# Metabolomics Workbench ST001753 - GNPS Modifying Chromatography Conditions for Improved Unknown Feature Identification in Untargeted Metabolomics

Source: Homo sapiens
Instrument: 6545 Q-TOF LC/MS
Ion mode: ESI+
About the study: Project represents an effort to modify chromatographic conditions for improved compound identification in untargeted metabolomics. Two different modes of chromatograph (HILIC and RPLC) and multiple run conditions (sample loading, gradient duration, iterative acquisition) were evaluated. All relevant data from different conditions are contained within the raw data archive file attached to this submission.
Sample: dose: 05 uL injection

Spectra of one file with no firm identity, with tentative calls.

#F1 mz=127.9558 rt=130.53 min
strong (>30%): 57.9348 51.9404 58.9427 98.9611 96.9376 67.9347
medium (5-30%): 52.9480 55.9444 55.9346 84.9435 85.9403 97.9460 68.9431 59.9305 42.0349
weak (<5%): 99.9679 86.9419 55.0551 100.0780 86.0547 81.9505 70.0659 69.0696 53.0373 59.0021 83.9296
Likely inorganic or metal-containing ion. Estimated probability 0.80.

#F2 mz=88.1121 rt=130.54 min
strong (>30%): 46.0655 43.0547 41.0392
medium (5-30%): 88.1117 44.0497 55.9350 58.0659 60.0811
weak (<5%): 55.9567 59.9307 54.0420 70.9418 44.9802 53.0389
C5H14N+; most likely C5H13N as [M+H]+. No structure assigned. Likely class: Organonitrogen compounds. Estimated probability 0.89.
Assigned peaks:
- 41.0392: C3H5+ (loss of C2H9N)
- 43.0547: C3H7+ (loss of C2H7N)
- 44.0497: C2H6N+ (loss of C3H8)
- 46.0655: C2H8N+ (loss of C3H6)
- 58.0659: C3H8N+ (loss of C2H6)
- 60.0811: C3H10N+ (loss of C2H4)
- 88.1117: precursor
Structure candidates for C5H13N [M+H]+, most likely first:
- N-ethylpropan-1-amine, CCCNCC (16%)
- N,N-dimethylpropan-1-amine, CCCN(C)C (8%)
- N-ethylpropan-2-amine, CCNC(C)C (4%)
- methanidyl-methyl-propan-2-ylazanium, [CH2-][NH+](C)C(C)C (3%)
- not listed (69%)

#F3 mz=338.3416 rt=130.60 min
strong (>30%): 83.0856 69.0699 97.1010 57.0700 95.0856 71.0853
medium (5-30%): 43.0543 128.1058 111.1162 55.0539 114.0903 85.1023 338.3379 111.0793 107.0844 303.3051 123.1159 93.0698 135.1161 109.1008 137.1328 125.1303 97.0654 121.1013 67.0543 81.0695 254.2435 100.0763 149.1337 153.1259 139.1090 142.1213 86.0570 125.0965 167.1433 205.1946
C22H44NO+; most likely C22H43NO as [M+H]+. No structure assigned. Estimated probability 0.91.
Assigned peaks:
- 43.0543: C3H7+
- 55.0539: C4H7+
- 57.0700: C4H9+
- 67.0543: C5H7+
- 69.0699: C5H9+
- 71.0853: C5H11+
- 81.0695: C6H9+
- 83.0856: C6H11+
- 93.0698: C7H9+
- 95.0856: C7H11+
- 97.0654: C6H9O+
- 97.1010: C7H13+
- 100.0763: C5H10NO+
- 109.1008: C8H13+
- 111.1162: C8H15+
- 114.0903: C6H12NO+
- 121.1013: C9H13+
- 123.1159: C9H15+
- 125.0965: C8H13O+
- 135.1161: C10H15+
- 137.1328: C10H17+
- 167.1433: C11H19O+
- 303.3051: C22H39+ (loss of H2O + NH3)
- 338.3379: precursor

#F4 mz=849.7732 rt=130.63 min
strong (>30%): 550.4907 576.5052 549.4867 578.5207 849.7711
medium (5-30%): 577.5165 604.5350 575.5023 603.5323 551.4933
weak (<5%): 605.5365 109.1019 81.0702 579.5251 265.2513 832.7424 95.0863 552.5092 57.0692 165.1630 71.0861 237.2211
Composition C53H102NO6+; not identified further. What was isolated is the M+1 isotope of that ion.

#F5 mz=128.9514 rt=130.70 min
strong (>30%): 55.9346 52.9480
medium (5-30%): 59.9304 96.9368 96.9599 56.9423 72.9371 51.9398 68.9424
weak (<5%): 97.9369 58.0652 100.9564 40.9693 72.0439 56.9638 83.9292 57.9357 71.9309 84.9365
Likely inorganic or metal-containing ion. Estimated probability 0.80.

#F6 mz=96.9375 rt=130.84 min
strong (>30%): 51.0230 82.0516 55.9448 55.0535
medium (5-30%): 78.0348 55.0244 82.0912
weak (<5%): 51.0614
Likely inorganic or metal-containing ion. This scan alone may not settle the call. Estimated probability 0.78.

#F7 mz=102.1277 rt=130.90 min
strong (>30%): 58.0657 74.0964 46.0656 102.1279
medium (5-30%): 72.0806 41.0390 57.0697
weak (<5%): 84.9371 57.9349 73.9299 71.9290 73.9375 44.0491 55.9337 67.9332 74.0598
Likely Triethylamine, CCN(CC)CC (C6H15N, [M+H]+). Likely class: Organonitrogen compounds. Estimated probability 0.80.
Assigned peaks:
- 41.0390: C3H5+ (loss of C3H11N)
- 46.0656: C2H8N+ (loss of C4H8)
- 57.0697: C4H9+ (loss of C2H7N)
- 58.0657: C3H8N+ (loss of C3H8)
- 72.0806: C4H10N+ (loss of C2H6)
- 74.0964: C4H12N+ (loss of C2H4)
- 102.1279: precursor
Structure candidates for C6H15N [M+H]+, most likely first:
- Triethylamine, CCN(CC)CC (80%)
- not listed (20%)

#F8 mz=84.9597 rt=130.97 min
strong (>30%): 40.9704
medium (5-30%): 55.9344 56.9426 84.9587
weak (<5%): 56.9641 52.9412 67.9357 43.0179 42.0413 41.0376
Likely inorganic or metal-containing ion. Estimated probability 0.80.

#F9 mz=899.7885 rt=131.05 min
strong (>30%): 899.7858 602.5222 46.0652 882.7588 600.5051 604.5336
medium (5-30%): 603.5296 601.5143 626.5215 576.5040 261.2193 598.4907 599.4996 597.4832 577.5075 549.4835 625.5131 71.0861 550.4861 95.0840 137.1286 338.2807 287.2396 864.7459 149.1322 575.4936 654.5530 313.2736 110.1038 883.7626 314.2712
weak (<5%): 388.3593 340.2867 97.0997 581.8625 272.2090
By mass alone: 149.1322 C11H17+, 46.0652 C2H8N+.

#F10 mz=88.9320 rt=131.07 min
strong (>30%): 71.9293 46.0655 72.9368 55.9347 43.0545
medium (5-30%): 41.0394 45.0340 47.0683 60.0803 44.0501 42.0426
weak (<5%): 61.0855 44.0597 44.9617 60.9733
Probably not a sample metabolite as such: iron adduct ion, FeHO2+. Estimated probability 0.97.

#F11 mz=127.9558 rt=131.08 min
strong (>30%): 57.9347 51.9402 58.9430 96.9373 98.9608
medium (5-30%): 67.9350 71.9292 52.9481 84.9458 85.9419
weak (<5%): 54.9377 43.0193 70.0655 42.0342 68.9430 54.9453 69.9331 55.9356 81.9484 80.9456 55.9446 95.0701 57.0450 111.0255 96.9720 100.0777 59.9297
Likely inorganic or metal-containing ion. Estimated probability 0.80.

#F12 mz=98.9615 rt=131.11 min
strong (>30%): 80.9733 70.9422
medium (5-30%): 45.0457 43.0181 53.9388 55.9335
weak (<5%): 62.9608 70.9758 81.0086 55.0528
Likely inorganic or metal-containing ion. Estimated probability 0.80.

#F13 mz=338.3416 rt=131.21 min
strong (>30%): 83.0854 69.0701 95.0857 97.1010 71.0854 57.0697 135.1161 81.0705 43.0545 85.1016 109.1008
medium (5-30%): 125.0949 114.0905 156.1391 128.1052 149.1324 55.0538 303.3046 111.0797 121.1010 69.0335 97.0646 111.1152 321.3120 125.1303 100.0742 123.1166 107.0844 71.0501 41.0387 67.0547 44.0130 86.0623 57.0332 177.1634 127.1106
C22H44NO+; most likely C22H43NO as [M+H]+. No structure assigned. Estimated probability 0.92.
Assigned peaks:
- 41.0387: C3H5+
- 43.0545: C3H7+
- 44.0130: CH2NO+
- 55.0538: C4H7+
- 57.0332: C3H5O+
- 57.0697: C4H9+
- 67.0547: C5H7+
- 69.0335: C4H5O+
- 69.0701: C5H9+
- 71.0501: C4H7O+
- 71.0854: C5H11+
- 81.0705: C6H9+
- 83.0854: C6H11+
- 85.1016: C6H13+
- 95.0857: C7H11+
- 97.0646: C6H9O+
- 97.1010: C7H13+
- 109.1008: C8H13+
- 111.0797: C7H11O+
- 114.0905: C6H12NO+
- 121.1010: C9H13+
- 123.1166: C9H15+
- 127.1106: C8H15O+
- 135.1161: C10H15+
- 149.1324: C11H17+
- 156.1391: C9H18NO+
- 177.1634: C13H21+
- 303.3046: C22H39+ (loss of H2O + NH3)

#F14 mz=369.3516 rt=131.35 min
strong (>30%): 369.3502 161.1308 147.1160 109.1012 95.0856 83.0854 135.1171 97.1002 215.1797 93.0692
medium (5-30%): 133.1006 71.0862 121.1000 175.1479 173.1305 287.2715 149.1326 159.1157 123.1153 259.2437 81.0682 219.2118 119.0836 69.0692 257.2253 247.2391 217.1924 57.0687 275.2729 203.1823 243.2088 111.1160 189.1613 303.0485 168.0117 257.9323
Composition C27H45+; not identified further. Likely class: Steroids and steroid derivatives. Estimated probability 1.00.
Assigned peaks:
- 69.0692: C5H9+
- 71.0862: C5H11+
- 83.0854: C6H11+
- 93.0692: C7H9+
- 95.0856: C7H11+
- 97.1002: C7H13+
- 109.1012: C8H13+
- 111.1160: C8H15+
- 133.1006: C10H13+
- 135.1171: C10H15+
- 147.1160: C11H15+
- 149.1326: C11H17+
- 159.1157: C12H15+
- 175.1479: C13H19+
- 215.1797: C16H23+
- 257.2253: C19H29+
- 275.2729: C20H35+ (loss of C7H10)
- 369.3502: precursor

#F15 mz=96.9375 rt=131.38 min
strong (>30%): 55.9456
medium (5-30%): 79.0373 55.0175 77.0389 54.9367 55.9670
Likely inorganic or metal-containing ion. Estimated probability 0.80.
